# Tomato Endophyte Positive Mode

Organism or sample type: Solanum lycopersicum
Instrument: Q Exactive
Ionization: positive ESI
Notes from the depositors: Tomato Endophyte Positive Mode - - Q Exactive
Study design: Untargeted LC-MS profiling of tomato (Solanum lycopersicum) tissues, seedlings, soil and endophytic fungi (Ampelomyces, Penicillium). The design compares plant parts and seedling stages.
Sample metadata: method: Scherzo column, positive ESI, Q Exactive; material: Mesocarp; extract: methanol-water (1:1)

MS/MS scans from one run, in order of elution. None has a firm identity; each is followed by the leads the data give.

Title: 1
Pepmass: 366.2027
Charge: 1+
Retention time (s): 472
70.0655,55 C4H8N+
72.0811,39
84.0446,33
86.0966,135 C5H12N+
91.0543,42 C7H7+
119.0494,46 C8H7O+
120.0810,166 C8H10N+
132.1022,32
136.0759,1000 C8H10NO+
204.1247,76
207.1132,444 C11H15N2O2+
221.1290,122 C12H17N2O2+
235.1086,97 C12H15N2O3+
295.1651,36
[M+H]+ of C18H27N3O5; a weak lead is Ala-Tyr-Ile, CCC(C)C(NC(=O)C(Cc1ccc(O)cc1)NC(=O)C(C)N)C(=O)O or something close to it. (p = 0.52)

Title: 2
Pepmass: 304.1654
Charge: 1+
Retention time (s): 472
72.0812,451 C4H10N+
86.0967,55 C5H12N+
98.0602,58 C5H8NO+
116.0708,74 C5H10NO2+
130.0654,203 C9H8N+
132.0810,424 C9H10N+
144.0810,452 C10H10N+
146.0603,104 C9H8NO+
159.0920,1000 C10H11N2+
170.0603,247 C11H8NO+
188.0709,312 C11H10NO2+
205.0975,181 C11H13N2O2+ (C5H9NO lost)
287.1389,481 C16H19N2O3+ (NH3 lost)
304.1659,71 precursor
[M+H]+ of C16H21N3O3; probably Val-trp, CC(C)C(N)C(=O)NC(Cc1c[nH]c2ccccc12)C(=O)O or a near isomer. Class: Carboxylic acids and derivatives. (p = 0.74).
Chance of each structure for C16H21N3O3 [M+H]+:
Val-trp, CC(C)C(N)C(=O)NC(Cc1c[nH]c2ccccc12)C(=O)O, p=74%
tryptophylvaline, CC(C)C(NC(=O)C(N)Cc1c[nH]c2ccccc12)C(=O)O, p=4%
2-(2-aminopentanoylamino)-3-(1H-indol-3-yl)propanoic acid, CCCC(N)C(=O)NC(Cc1c[nH]c2ccccc12)C(=O)O, p=3%
something else, p=19%

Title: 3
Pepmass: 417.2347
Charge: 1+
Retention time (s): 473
70.0655,103 C4H8N+
72.0812,590 C4H10N+
86.0966,1000 C5H12N+
129.1023,32
143.1181,219 C7H15N2O+
148.0606,82 C5H10NO4+
157.1339,35
171.1131,131 C8H15N2O2+
183.1131,44 C9H15N2O2+
189.1236,123 C8H17N2O3+
201.1237,127 C9H17N2O3+
225.1598,30
229.1186,110 C10H17N2O4+
247.1291,111 C10H19N2O5+
Likely formula C18H32N4O7 ([M+H]+, ion C18H33N4O7+). Class: Polypeptides. This scan alone may not settle the call. (p = 0.93).
Chance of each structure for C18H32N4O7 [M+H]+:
CC(C)CC(NC(=O)CN)C(=O)NC(C(=O)NC(CCC(=O)O)C(=O)O)C(C)C (in silico), p=9%
CCC(C)C(NC(=O)CN)C(=O)NC(C(=O)NC(CCC(=O)O)C(=O)O)C(C)C (in silico), p=3%
something else, p=88%

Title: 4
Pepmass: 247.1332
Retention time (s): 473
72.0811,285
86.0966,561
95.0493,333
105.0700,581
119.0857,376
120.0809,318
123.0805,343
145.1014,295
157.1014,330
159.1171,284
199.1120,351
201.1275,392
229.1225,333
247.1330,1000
Losses from the precursor: H2O to 229.1225, CH2O2 to 201.1275. Fragments with one fitting formula: 159.1171 C12H15+, 157.1014 C12H13+, 145.1014 C11H13+, 123.0805 C8H11O+, 119.0857 C9H11+, 105.0700 C8H9+, 95.0493 C6H7O+, 86.0966 C5H12N+, 72.0811 C4H10N+. Commonly read as 86.0966 (leucine or isoleucine immonium), though other structures fit.

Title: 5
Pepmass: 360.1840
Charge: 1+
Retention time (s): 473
70.0655,491 C4H8N+
72.0811,398 C4H10N+
86.0966,563 C5H12N+
105.0700,303 C8H9+
131.0857,331 C10H11+
143.0857,953 C11H11+
145.1014,318 C11H13+
157.1014,510 C12H13+
175.1483,389 C13H19+
183.1169,344 C14H15+
185.1327,1000 C14H17+
201.1257,334
203.1433,771 C14H19O+
342.1743,324 C17H28NO4S+ (H2O lost)
Ion formula probably C17H30NO5S+. (p = 0.50)

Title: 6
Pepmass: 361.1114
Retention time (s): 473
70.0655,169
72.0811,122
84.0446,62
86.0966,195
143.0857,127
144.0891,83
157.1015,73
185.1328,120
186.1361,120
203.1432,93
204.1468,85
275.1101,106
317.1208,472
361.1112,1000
Losses from the precursor: CO2 to 317.1208, C3H2O3 to 275.1101. Fragments with one fitting formula: 157.1015 C12H13+, 143.0857 C11H11+, 86.0966 C5H12N+, 84.0446 C4H6NO+, 72.0811 C4H10N+, 70.0655 C4H8N+. Commonly read as 86.0966 (leucine or isoleucine immonium), 70.0655 (proline immonium), though other structures fit.

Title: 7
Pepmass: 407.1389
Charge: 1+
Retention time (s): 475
72.0812,94 C4H10N+
89.1075,57 C4H13N2+
184.0396,63
185.0473,73
188.0168,231 C10H6NOS+
216.0119,730 C11H6NO2S+
218.0276,198 C11H8NO2S+
234.0226,62 C11H8NO3S+
244.0064,73
262.0170,314 C12H8NO4S+
273.0324,424 C13H9N2O3S+
319.0386,1000 C14H11N2O5S+ (C4H12N2 lost)
390.1130,110 C18H20N3O5S+ (NH3 lost)
407.1390,185 precursor
Likely formula C18H22N4O5S ([M+H]+, ion C18H23N4O5S+). Class: Carboxylic acids and derivatives. (p = 0.86)

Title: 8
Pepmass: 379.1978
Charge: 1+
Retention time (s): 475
70.0656,239 C4H8N+
72.0812,894 C4H10N+
84.0810,102 C5H10N+
86.0966,199 C5H12N+
87.0555,109 C3H7N2O+
120.0810,871 C8H10N+
127.0868,255 C6H11N2O+
129.1023,91 C6H13N2O+
141.1024,304 C7H13N2O+
166.0866,91 C9H12NO2+
169.0974,227 C8H13N2O2+
186.1240,1000 C8H16N3O2+
214.1189,219 C9H16N3O3+
216.0886,78
[M+H]+ of C18H26N4O5; a weak lead is Asn-Val-Phe, CC(C)C(NC(=O)C(N)CC(N)=O)C(=O)NC(Cc1ccccc1)C(=O)O or something close to it. (p = 0.67).
Chance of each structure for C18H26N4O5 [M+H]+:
Asn-Val-Phe, CC(C)C(NC(=O)C(N)CC(N)=O)C(=O)NC(Cc1ccccc1)C(=O)O, p=67%
something else, p=33%

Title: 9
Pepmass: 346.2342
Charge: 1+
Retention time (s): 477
72.0811,131 C4H10N+
74.0604,130 C3H8NO+
84.0446,71 C4H6NO+
86.0966,598 C5H12N+
88.0395,39
101.0711,195 C4H9N2O+
141.1025,46 C7H13N2O+
142.1229,91 C8H16NO+
143.1181,60 C7H15N2O+
187.1085,183 C8H15N2O3+
187.1443,1000 C9H19N2O2+
201.1236,329 C9H17N2O3+
215.1394,172 C10H19N2O3+
229.1185,55 C10H17N2O4+
[M+H]+ of C16H31N3O5; a weak lead is Thr-Ile-Leu, CCC(C)C(NC(=O)C(N)C(C)O)C(=O)NC(CC(C)C)C(=O)O or something close to it. Class: Polypeptides. (p = 0.51).
Chance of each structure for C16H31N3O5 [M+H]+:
Thr-Ile-Leu, CCC(C)C(NC(=O)C(N)C(C)O)C(=O)NC(CC(C)C)C(=O)O, p=8%
Thr-Ile-Ile, CCC(C)C(NC(=O)C(NC(=O)C(N)C(C)O)C(C)CC)C(=O)O, p=5%
Thr-Leu-Leu, CC(C)CC(NC(=O)C(CC(C)C)NC(=O)C(N)C(C)O)C(=O)O, p=5%
Thr-Leu-Ile, CCC(C)C(NC(=O)C(CC(C)C)NC(=O)C(N)C(C)O)C(=O)O, p=4%
something else, p=78%

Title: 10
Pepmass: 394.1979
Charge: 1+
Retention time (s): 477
72.0811,1000 C4H10N+
84.0446,201 C4H6NO+
86.0966,600 C5H12N+
102.0551,204 C4H8NO2+
120.0809,560 C8H10N+
136.0759,521 C8H10NO+
162.0222,210
166.0865,223 C9H12NO2+
183.1130,98 C9H15N2O2+
201.1236,504 C9H17N2O3+
229.1187,306 C10H17N2O4+
248.0952,139 C16H12N2O+•
249.1599,220 C14H21N2O2+
277.1194,125 C14H17N2O4+
[M+H]+ of C19H27N3O6; a weak lead is Val-Glu-Phe, CC(C)C(N)C(=O)NC(CCC(=O)O)C(=O)NC(Cc1ccccc1)C(=O)O or something close to it. (p = 0.67).
Chance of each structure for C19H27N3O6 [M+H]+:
Val-Glu-Phe, CC(C)C(N)C(=O)NC(CCC(=O)O)C(=O)NC(Cc1ccccc1)C(=O)O, p=67%
something else, p=33%

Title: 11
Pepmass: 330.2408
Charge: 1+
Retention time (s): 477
70.0655,127 C4H8N+
72.0811,1000 C4H10N+
81.0701,45 C6H9+
84.0810,60 C5H10N+
86.0966,228 C5H12N+
116.1071,355 C6H14NO+
123.1170,93 C9H15+
130.0864,309 C6H12NO2+
171.1495,537 C9H19N2O+
173.1288,94 C8H17N2O2+
185.1652,103 C10H21N2O+
199.1443,227 C10H19N2O2+
213.1605,40
231.1706,62 C11H23N2O3+ (C5H9NO lost)
Ion formula probably C16H32N3O4+. This scan alone may not settle the call. (p = 0.61).
Chance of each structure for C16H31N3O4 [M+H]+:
Val-Val-Leu, CC(C)CC(NC(=O)C(NC(=O)C(N)C(C)C)C(C)C)C(=O)O, p=16%
Val-Val-Ile, CCC(C)C(NC(=O)C(NC(=O)C(N)C(C)C)C(C)C)C(=O)O, p=10%
something else, p=74%

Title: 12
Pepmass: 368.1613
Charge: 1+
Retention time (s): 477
70.0656,31
120.0810,248 C8H10N+
130.0654,376 C9H8N+
132.0810,405 C9H10N+
136.0759,141 C8H10NO+
142.0655,39
144.0810,412 C10H10N+
159.0920,1000 C10H11N2+
160.0759,50 C10H10NO+
162.0553,172 C9H8NO2+
170.0603,244 C11H8NO+
191.1183,83 C11H15N2O+
323.1392,34
351.1346,391 C20H19N2O4+ (NH3 lost)
[M+H]+ of C20H21N3O4; probably Tryptophyltyrosine, NC(Cc1c[nH]c2ccccc12)C(=O)NC(Cc1ccc(O)cc1)C(=O)O or a near isomer. (p = 0.71).
Chance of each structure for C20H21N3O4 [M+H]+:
Tryptophyltyrosine, NC(Cc1c[nH]c2ccccc12)C(=O)NC(Cc1ccc(O)cc1)C(=O)O, p=71%
YW dipeptide, NC(Cc1ccc(O)cc1)C(=O)NC(Cc1c[nH]c2ccccc12)C(=O)O, p=4%
something else, p=25%

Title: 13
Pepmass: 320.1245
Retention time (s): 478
70.0655,199 C4H8N+
86.0966,187 C5H12N+
88.0395,190 C3H6NO2+
116.0707,360 C5H10NO2+
120.0809,289 C8H10N+
130.0653,354 C9H8N+
132.0809,145 C9H10N+
143.0454,163 C5H7N2O3+
146.0602,402 C9H8NO+
177.1024,131 C10H13N2O+
188.0708,1000 C11H10NO2+
205.0975,294 C11H13N2O2+
274.1188,169 C14H16N3O3+ (CH2O2 lost)
320.1245,137 precursor
[M+H]+ of C15H17N3O5; probably aspartyltryptophan, NC(CC(=O)O)C(=O)NC(Cc1c[nH]c2ccccc12)C(=O)O or a near isomer. Class: Carboxylic acids and derivatives. (p = 0.71).
Chance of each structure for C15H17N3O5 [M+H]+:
aspartyltryptophan, NC(CC(=O)O)C(=O)NC(Cc1c[nH]c2ccccc12)C(=O)O, p=71%
something else, p=29%

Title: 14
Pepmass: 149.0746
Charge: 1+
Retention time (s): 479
72.0448,459 C3H6NO+ (C2H7NS lost)
78.0375,679 C2H8NS+ (C3H5NO lost)
91.0544,91
93.0700,75
102.0374,1000 C4H8NS+ (CH5NO lost)
103.0214,68 C4H7OS+ (CH6N2 lost)
105.0337,119
105.0700,63
120.0479,100 C4H10NOS+ (CH3N lost)
121.0650,75
121.1014,85
131.0640,257 C5H11N2S+ (H2O lost)
132.0479,482 C5H10NOS+ (NH3 lost)
149.0744,360 precursor
[M+H]+ of C5H12N2OS, probably 3-amino-N-(2-sulfanylethyl)propanamide, NCCC(=O)NCCS. (p = 0.73).
Chance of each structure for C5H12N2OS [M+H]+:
3-amino-N-(2-sulfanylethyl)propanamide, NCCC(=O)NCCS, p=73%
S-(2-aminoethyl) 3-aminopropanethioate, NCCSC(=O)CCN, p=5%
something else, p=22%

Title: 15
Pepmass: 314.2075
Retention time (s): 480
70.0655,938 C4H8N+
84.0446,67 C4H6NO+
86.0966,461 C5H12N+
95.0128,76 C5H3O2+
130.0864,1000 C6H12NO2+
141.1024,255 C7H13N2O+
146.1178,102 C7H16NO2+
151.0215,132
157.1338,190 C8H17N2O+
169.0974,221 C8H13N2O2+
172.0759,56 C11H10NO+
186.0220,104
217.1551,69 C10H21N2O3+ (C5H7NO lost)
250.0533,123
Likely formula C15H27N3O4 ([M+H]+, ion C15H28N3O4+). Class: Carboxylic acids and derivatives. (p = 0.79).
Chance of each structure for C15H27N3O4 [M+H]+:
COC(=O)NC(C(=O)N1CCCC1C(=O)NC(C)C)C(C)C, p=7%
COC(=O)C1CCCN1C(=O)C(C)NC(=O)C(N)CC(C)C (in silico), p=5%
something else, p=88%

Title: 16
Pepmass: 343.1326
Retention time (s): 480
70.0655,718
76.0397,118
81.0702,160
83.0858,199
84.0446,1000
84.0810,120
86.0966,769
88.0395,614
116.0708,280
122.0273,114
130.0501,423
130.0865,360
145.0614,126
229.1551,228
Fragments with one fitting formula: 145.0614 C5H9N2O3+, 130.0865 C6H12NO2+, 130.0501 C5H8NO3+, 116.0708 C5H10NO2+, 88.0395 C3H6NO2+, 86.0966 C5H12N+, 84.0810 C5H10N+, 84.0446 C4H6NO+, 83.0858 C6H11+, 81.0702 C6H9+, 76.0397 C2H6NO2+, 70.0655 C4H8N+. Commonly read as 86.0966 (leucine or isoleucine immonium), 84.0446 (glutamate or glutamine fragment), 70.0655 (proline immonium), though other structures fit. Formula candidates: C15H23N2O5S+ 0.45.

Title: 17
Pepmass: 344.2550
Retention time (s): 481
70.0655,302 C4H8N+
72.0811,30
84.0446,92 C4H6NO+
84.0810,33
86.0966,1000 C5H12N+
88.0395,44 C3H6NO2+
130.0502,39
130.0864,67 C6H12NO2+
146.1180,49 C7H16NO2+
171.1133,59 C8H15N2O2+
199.1080,51 C9H15N2O3+
199.1808,390 C11H23N2O+
227.1759,136 C12H23N2O2+
231.1713,45 C11H23N2O3+
[M+H]+ of C17H33N3O4; a weak lead is Leu-Ile-Val, CCC(C)C(NC(=O)C(N)CC(C)C)C(=O)NC(C(=O)O)C(C)C or something close to it. (p = 0.51).
Chance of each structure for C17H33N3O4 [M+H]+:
Ile-Ile-Val, CCC(C)C(N)C(=O)NC(C(=O)NC(C(=O)O)C(C)C)C(C)CC, p=18%
Leu-Ile-Val, CCC(C)C(NC(=O)C(N)CC(C)C)C(=O)NC(C(=O)O)C(C)C, p=7%
Ile-Leu-Val, CCC(C)C(N)C(=O)NC(CC(C)C)C(=O)NC(C(=O)O)C(C)C, p=7%
Leu-Leu-Val, CC(C)CC(N)C(=O)NC(CC(C)C)C(=O)NC(C(=O)O)C(C)C, p=5%
something else, p=63%

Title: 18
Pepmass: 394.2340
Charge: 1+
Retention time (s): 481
70.0655,134 C4H8N+
72.0811,338 C4H10N+
86.0966,178 C5H12N+
91.0544,40
119.0494,46 C8H7O+
120.0810,116 C8H10N+
136.0759,1000 C8H10NO+
217.0919,31
217.1360,51
235.1445,382 C13H19N2O2+
249.1599,33
263.1394,100 C14H19N2O3+
295.1655,68 C15H23N2O4+ (C5H9NO lost)
301.1126,29
Likely formula C20H31N3O5 ([M+H]+, ion C20H32N3O5+). (p = 0.97).
Chance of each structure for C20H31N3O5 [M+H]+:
Tyr-Val-Leu, CC(C)CC(NC(=O)C(NC(=O)C(N)Cc1ccc(O)cc1)C(C)C)C(=O)O, p=7%
Val-Tyr-Ile, CCC(C)C(NC(=O)C(Cc1ccc(O)cc1)NC(=O)C(N)C(C)C)C(=O)O, p=3%
something else, p=90%

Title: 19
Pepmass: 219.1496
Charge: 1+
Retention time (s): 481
72.0811,121 C4H10N+
103.0544,121 C8H7+
131.0493,1000 C9H7O+ (C4H12N2 lost)
202.1229,437 C13H16NO+ (NH3 lost)
219.1499,144 precursor
Tentatively Cinnamoyl putrescin, NCCCCNC(=O)C=Cc1ccccc1 (C13H18N2O, [M+H]+). Class: Cinnamic acids and derivatives. (p = 0.67).
Chance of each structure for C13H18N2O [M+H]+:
Cinnamoyl putrescin, NCCCCNC(=O)C=Cc1ccccc1, p=67%
something else, p=33%

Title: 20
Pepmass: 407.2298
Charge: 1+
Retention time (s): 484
83.0606,190 C4H7N2+
84.0446,231 C4H6NO+
86.0966,1000 C5H12N+
120.0809,655 C8H10N+
129.0660,165 C5H9N2O2+
131.1180,107 C6H15N2O+
166.0866,375 C9H12NO2+
186.1490,150 C10H20NO2+
196.1448,298 C10H18N3O+
197.1287,179 C10H17N2O2+
214.1555,169 C10H20N3O2+
224.1399,104 C11H18N3O2+
242.1503,171 C11H20N3O3+
389.2194,106 C20H29N4O4+ (H2O lost)
[M+H]+ of C20H30N4O5; a weak lead is Gln-Leu-Phe, CC(C)CC(NC(=O)C(N)CCC(N)=O)C(=O)NC(Cc1ccccc1)C(=O)O or something close to it. Class: Polypeptides. (p = 0.52).
Chance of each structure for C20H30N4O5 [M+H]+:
Gln-Leu-Phe, CC(C)CC(NC(=O)C(N)CCC(N)=O)C(=O)NC(Cc1ccccc1)C(=O)O, p=43%
Gln-Ile-Phe, CCC(C)C(NC(=O)C(N)CCC(N)=O)C(=O)NC(Cc1ccccc1)C(=O)O, p=12%
something else, p=45%

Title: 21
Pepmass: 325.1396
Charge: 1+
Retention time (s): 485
71.0495,33
81.0337,136 C5H5O+
85.0286,29
97.0285,27
99.0442,66 C5H7O2+
145.0762,31
147.0918,40 C9H11N2+
163.0393,31
173.0713,64 C10H9N2O+
175.0869,62 C10H11N2O+
191.0817,1000 C10H11N2O2+ from *n1c(=O)c(=O)[nH]c2cc(C)c(C)cc21
289.1176,22
307.1286,301 C15H19N2O5+ (H2O lost)
325.1396,180 precursor
[M+H]+ of C15H20N2O6, probably Quinoxalinedione + 2Methyl +, Cc1cc2[nH]c(=O)c(=O)n(CC(O)C(O)C(O)CO)c2cc1C. Class: Diazanaphthalenes. (p = 0.84).
Chance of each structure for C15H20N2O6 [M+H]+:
Quinoxalinedione + 2Methyl +, Cc1cc2[nH]c(=O)c(=O)n(CC(O)C(O)C(O)CO)c2cc1C, p=84%
something else, p=16%

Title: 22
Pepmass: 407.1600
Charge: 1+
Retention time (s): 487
84.0446,163 C4H6NO+
86.0966,256 C5H12N+
116.0166,316 C4H6NOS+
120.0809,165 C8H10N+
130.0500,106 C5H8NO3+
142.0687,75 C7H12NS+
144.0115,164 C5H6NO2S+
145.0609,170 C5H9N2O3+
153.0661,124 C7H9N2O2+
157.1337,162 C8H17N2O+
162.0222,267 C5H8NO3S+
177.0331,65
199.0717,207 C8H11N2O4+
245.0956,1000 C10H17N2O3S+
Ion formula probably C15H27N4O7S+. (p = 0.53)

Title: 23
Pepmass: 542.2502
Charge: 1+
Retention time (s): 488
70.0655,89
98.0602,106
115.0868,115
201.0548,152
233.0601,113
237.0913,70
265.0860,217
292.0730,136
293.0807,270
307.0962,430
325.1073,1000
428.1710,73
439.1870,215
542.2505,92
Fragments with one fitting formula: 115.0868 C5H11N2O+, 98.0602 C5H8NO+, 70.0655 C4H8N+. Formula candidates: C28H36N3O8+ 0.21.

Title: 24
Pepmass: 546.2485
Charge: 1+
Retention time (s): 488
119.0857,244 C9H11+
143.0857,956 C11H11+
145.1014,344 C11H13+
157.1015,492 C12H13+
175.1485,286 C13H19+
179.0488,331
183.1170,329 C14H15+
185.1328,1000 C14H17+
201.1275,268 C14H17O+
203.1434,715 C14H19O+
217.1050,462 C14H17S+
363.1744,424 C19H27N2O3S+
399.1957,287 C19H31N2O5S+
528.2380,331 C24H38N3O8S+ (H2O lost)
Likely formula C24H39N3O9S ([M+H]+, ion C24H40N3O9S+). (p = 0.74)

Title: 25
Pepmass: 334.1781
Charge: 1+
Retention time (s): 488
70.0655,175 C4H8N+
81.0702,81 C6H9+
84.0446,68 C4H6NO+
86.0966,142 C5H12N+
104.0530,104
120.0576,1000 C5H11ClN+
120.0808,191 C8H10N+
123.1170,142 C9H15+
130.0865,412 C6H12NO2+
143.1181,107
147.0477,56
164.0742,139
177.1025,86
334.1782,146 precursor
Likely formula C16H28ClNO4 ([M+H]+, ion C16H29ClNO4+). (p = 0.77).
Chance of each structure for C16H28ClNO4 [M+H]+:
CC1(C)CC(OC(=O)CCCC(=O)O)CC(C)(C)N1CCCl (in silico), p=13%
something else, p=87%

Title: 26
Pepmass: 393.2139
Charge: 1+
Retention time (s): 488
86.0966,437 C5H12N+
120.0809,1000 C8H10N+
130.0653,99 C9H8N+
141.1023,67 C7H13N2O+
155.1180,77 C8H15N2O+
166.0865,81 C9H12NO2+
172.0759,61 C11H10NO+
175.0868,87 C10H11N2O+
200.1395,263 C9H18N3O2+
217.0976,125 C12H13N2O2+
228.1346,58 C10H18N3O3+
234.1241,240 C12H16N3O2+
262.1187,135 C13H16N3O3+
393.2107,77 precursor
[M+H]+ of C19H28N4O5; a weak lead is Asn-Phe-Leu, CC(C)CC(NC(=O)C(Cc1ccccc1)NC(=O)C(N)CC(N)=O)C(=O)O or something close to it. (p = 0.52).
Chance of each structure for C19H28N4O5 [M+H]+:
Asn-Phe-Leu, CC(C)CC(NC(=O)C(Cc1ccccc1)NC(=O)C(N)CC(N)=O)C(=O)O, p=32%
Asn-Phe-Ile, CCC(C)C(NC(=O)C(Cc1ccccc1)NC(=O)C(N)CC(N)=O)C(=O)O, p=9%
something else, p=59%

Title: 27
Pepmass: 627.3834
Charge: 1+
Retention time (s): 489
70.0655,268 C4H8N+
86.0966,1000 C5H12N+
112.0870,38
115.0867,41 C5H11N2O+
116.0706,22
140.0819,57 C6H10N3O+
158.0928,44 C6H12N3O2+
175.1192,89 C6H15N4O2+
225.1237,134 C11H17N2O3+
243.1335,45 C11H19N2O4+
255.1454,120
272.1717,72 C11H22N5O3+
627.3835,825 precursor
Ion formula probably C28H51N8O8+. (p = 0.81)

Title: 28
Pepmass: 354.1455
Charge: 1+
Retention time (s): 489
130.0653,804 C9H8N+
134.0602,276 C8H8NO+
150.0553,1000 C8H8NO2+
152.0709,815 C8H10NO2+
163.0869,475 C9H11N2O+
207.0767,170 C10H11N2O3+
225.0875,456 C10H13N2O4+
249.1025,244 C16H13N2O+
275.1180,396 C18H15N2O+ (CH5NO3 lost)
281.1284,565 C17H17N2O2+ (C2H3NO2 lost)
292.1444,271 C18H18N3O+ (CH2O3 lost)
293.1284,289 C18H17N2O2+ (CH3NO2 lost)
310.1548,314 C18H20N3O2+ (CO2 lost)
354.1455,303 precursor
Likely formula C19H19N3O4 ([M+H]+, ion C19H20N3O4+). (p = 0.87).
Chance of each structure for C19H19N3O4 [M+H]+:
Cc1ncc(CO)c(C2NC(C(=O)O)Cc3c2[nH]c2ccccc32)c1O, p=46%
Cc1ncc(CO)c(C=NC(Cc2c[nH]c3ccccc23)C(=O)O)c1O, p=9%
O=C(O)C1=CC(=CC=NC(Cc2c[nH]c3ccccc23)C(=O)O)CCN1, p=3%
something else, p=42%

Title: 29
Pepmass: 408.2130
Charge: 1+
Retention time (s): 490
84.0446,100 C4H6NO+
86.0966,1000 C5H12N+
102.0551,124 C4H8NO2+
120.0810,406 C8H10N+
132.1021,76 C6H14NO2+
136.0759,464 C8H10NO+
166.0865,113 C9H12NO2+
215.1396,318 C10H19N2O3+
231.1132,116 C13H15N2O2+
243.1341,198 C11H19N2O4+
249.1602,195 C14H21N2O2+
277.1185,87 C14H17N2O4+
277.1548,47 C15H21N2O3+
295.1653,50 C15H23N2O4+
Likely formula C20H29N3O6 ([M+H]+, ion C20H30N3O6+). Class: Polypeptides. (p = 0.99).
Chance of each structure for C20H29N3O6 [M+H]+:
Glu-Leu-Phe, CC(C)CC(NC(=O)C(N)CCC(=O)O)C(=O)NC(Cc1ccccc1)C(=O)O, p=8%
Glu-Ile-Phe, CCC(C)C(NC(=O)C(N)CCC(=O)O)C(=O)NC(Cc1ccccc1)C(=O)O, p=3%
something else, p=89%
